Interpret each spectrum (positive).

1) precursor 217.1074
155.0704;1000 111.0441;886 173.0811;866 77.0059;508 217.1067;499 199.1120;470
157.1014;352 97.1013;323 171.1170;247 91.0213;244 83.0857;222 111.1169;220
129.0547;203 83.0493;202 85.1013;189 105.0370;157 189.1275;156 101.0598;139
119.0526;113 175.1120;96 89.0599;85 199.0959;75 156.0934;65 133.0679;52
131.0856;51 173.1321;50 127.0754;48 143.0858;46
Tentative composition C10H17O5+. Confidence 0.64. RT 545 s.
Peak assignments: 217.1067 = C10H17O5+ (precursor); 199.0959 = C10H15O4+ (H2O lost); 173.0811 = C8H13O4+ (C2H4O lost); 155.0704 = C8H11O3+ (C2H6O2 lost); 129.0547 = C6H9O3+ (C4H8O2 lost); 127.0754 = C7H11O2+ (C3H6O3 lost); 111.1169 = C8H15+; 111.0441 = C6H7O2+; 101.0598 = C5H9O2+; 97.1013 = C7H13+; 89.0599 = C4H9O2+; 85.1013 = C6H13+; 83.0857 = C6H11+; 83.0493 = C5H7O+

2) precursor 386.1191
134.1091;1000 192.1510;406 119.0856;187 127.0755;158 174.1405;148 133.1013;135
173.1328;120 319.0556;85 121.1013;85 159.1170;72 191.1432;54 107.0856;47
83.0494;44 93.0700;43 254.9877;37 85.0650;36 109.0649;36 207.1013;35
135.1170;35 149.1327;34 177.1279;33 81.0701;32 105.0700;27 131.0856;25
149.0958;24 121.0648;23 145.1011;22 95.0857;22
By mass alone: 173.1328 C13H17+, 159.1170 C12H15+, 133.1013 C10H13+, 127.0755 C7H11O2+, 121.1013 C9H13+, 119.0856 C9H11+. Candidate ion formulas, none certain: C15H20N3O9+ (100% of fragment height). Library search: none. RT 534 s.

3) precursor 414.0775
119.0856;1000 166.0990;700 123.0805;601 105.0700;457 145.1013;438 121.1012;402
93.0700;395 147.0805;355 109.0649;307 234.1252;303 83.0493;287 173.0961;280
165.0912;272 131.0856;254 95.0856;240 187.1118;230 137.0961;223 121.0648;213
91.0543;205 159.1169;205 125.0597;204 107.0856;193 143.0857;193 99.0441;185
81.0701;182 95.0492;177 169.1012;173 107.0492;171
By mass alone: 169.1012 C13H13+, 159.1169 C12H15+, 145.1013 C11H13+, 143.0857 C11H11+, 137.0961 C9H13O+, 131.0856 C10H11+, 125.0597 C7H9O2+, 123.0805 C8H11O+, 121.1012 C9H13+, 121.0648 C8H9O+, 119.0856 C9H11+, 109.0649 C7H9O+, 107.0856 C8H11+, 107.0492 C7H7O+, 105.0700 C8H9+, 99.0441 C5H7O2+, 95.0856 C7H11+, 95.0492 C6H7O+, 93.0700 C7H9+, 91.0543 C7H7+, 83.0493 C5H7O+, 81.0701 C6H9+. Candidate ion formulas, none certain: C11H22NNaO12P+ (100% of fragment height); C15H16N3O11+ (95% of fragment height); C18H21ClNO6S+ (100% of fragment height). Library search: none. RT 495 s.

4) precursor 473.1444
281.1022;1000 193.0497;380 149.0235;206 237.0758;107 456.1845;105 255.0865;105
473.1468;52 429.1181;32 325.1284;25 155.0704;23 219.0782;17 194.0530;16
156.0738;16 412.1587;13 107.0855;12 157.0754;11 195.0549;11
Likely formula C24H24O10 ([M+H]+, ion C24H25O10+). Confidence 0.75. RT 510 s.
Possible structures for C24H24O10 [M+H]+ (probability): O=C1OCCOCCOC(=O)c2ccc(cc2)C(=O)OCCOCCOC(=O)c2ccc1cc2: 18%; O=C1OCCOCCOC(=O)c2ccccc2C(=O)OCCOCCOC(=O)c2ccccc21: 18%; O=C1OCCOCCOC(=O)c2cccc(c2)C(=O)OCCOCCOC(=O)c2cccc1c2: 5%; other: 59%
Peak assignments: 473.1468 = C24H25O10+ (precursor); 281.1022 = C14H17O6+; 255.0865 = C12H15O6+; 237.0758 = C12H13O5+; 193.0497 = C10H9O4+; 149.0235 = C8H5O3+

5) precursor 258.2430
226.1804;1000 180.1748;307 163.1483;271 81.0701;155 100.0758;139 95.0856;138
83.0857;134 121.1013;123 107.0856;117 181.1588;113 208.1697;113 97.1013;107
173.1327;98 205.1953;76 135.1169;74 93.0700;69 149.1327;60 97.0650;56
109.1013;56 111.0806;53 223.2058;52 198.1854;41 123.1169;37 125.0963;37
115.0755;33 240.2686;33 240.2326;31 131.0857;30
Ion formula C15H32NO2+; adduct and structure open. Confidence 0.92. RT 549 s.
Peak assignments: 223.2058 = C15H27O+ (H2O + NH3 lost); 205.1953 = C15H25+ (2 H2O + NH3 lost); 198.1854 = C12H24NO+ (C3H8O lost); 181.1588 = C12H21O+ (C3H11NO lost); 180.1748 = C12H22N+ (C3H10O2 lost); 163.1483 = C12H19+ (C3H13NO2 lost); 135.1169 = C10H15+; 121.1013 = C9H13+; 111.0806 = C7H11O+; 109.1013 = C8H13+; 107.0856 = C8H11+; 100.0758 = C5H10NO+; 97.1013 = C7H13+; 97.0650 = C6H9O+; 95.0856 = C7H11+; 93.0700 = C7H9+; 83.0857 = C6H11+; 81.0701 = C6H9+

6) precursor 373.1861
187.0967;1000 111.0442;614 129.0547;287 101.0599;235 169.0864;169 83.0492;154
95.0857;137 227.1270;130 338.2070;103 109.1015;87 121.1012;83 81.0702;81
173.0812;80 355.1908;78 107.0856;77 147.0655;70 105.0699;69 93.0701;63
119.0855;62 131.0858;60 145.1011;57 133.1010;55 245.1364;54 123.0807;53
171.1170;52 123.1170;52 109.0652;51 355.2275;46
The ion at 187.0967 would be the monomer if this is a proton-bound dimer. Mass differences fit C6H10O4 to 227.1270. Candidate ion formulas, none certain: C18H29O8+ (87% of fragment height). If C18H29O8+: fragments: 187.0967 C9H15O4+, 173.0812 C8H13O4+, 171.1170 C13H15+, 169.0864 C9H13O3+, 147.0655 C6H11O4+, 145.1011 C11H13+, 133.1010 C10H13+, 131.0858 C10H11+, 129.0547 C6H9O3+, 123.1170 C9H15+, 123.0807 C8H11O+, 121.1012 C9H13+, 119.0855 C9H11+, 111.0442 C6H7O2+, 109.1015 C8H13+, 109.0652 C7H9O+, 107.0856 C8H11+, 105.0699 C8H9+, 101.0599 C5H9O2+, 95.0857 C7H11+, 93.0701 C7H9+, 83.0492 C5H7O+, 81.0702 C6H9+. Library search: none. RT 555 s.

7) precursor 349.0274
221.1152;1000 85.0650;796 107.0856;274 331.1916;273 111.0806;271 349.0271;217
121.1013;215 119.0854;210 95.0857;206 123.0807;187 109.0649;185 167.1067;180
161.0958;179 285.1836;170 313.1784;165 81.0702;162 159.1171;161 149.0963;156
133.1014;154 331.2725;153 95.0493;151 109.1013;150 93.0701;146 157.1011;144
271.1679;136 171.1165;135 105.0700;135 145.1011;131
By mass alone: 145.1011 C11H13+, 133.1014 C10H13+, 123.0807 C8H11O+, 121.1013 C9H13+, 119.0854 C9H11+, 111.0806 C7H11O+, 109.1013 C8H13+, 109.0649 C7H9O+, 107.0856 C8H11+, 105.0700 C8H9+, 95.0857 C7H11+, 95.0493 C6H7O+, 93.0701 C7H9+, 85.0650 C5H9O+, 81.0702 C6H9+. Formula: undetermined. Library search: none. RT 558 s.

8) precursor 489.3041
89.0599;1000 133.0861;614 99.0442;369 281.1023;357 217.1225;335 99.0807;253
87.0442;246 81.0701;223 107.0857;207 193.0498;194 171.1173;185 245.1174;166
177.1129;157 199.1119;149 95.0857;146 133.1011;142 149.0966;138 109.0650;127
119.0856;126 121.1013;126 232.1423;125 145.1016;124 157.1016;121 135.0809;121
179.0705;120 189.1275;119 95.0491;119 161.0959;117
By mass alone: 171.1173 C13H15+, 157.1016 C12H13+, 149.0966 C10H13O+, 145.1016 C11H13+, 135.0809 C9H11O+, 133.1011 C10H13+, 133.0861 C6H13O3+, 121.1013 C9H13+, 119.0856 C9H11+, 109.0650 C7H9O+, 107.0857 C8H11+, 99.0807 C6H11O+, 99.0442 C5H7O2+, 95.0857 C7H11+, 95.0491 C6H7O+, 89.0599 C4H9O2+, 87.0442 C4H7O2+, 81.0701 C6H9+. Candidate ion formulas, none certain: C23H46NaO9+ (94% of fragment height). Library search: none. RT 496 s.

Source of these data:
Source given for the study: environmental samples
Mass spectrometer: Q Exactive
Study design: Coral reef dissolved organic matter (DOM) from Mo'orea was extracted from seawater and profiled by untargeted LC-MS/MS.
Setting: coral reef, Mo'orea
Material: seawater DOM (PPL extract)
Method: Q Exactive LC-MS/MS, PPL extract
Study: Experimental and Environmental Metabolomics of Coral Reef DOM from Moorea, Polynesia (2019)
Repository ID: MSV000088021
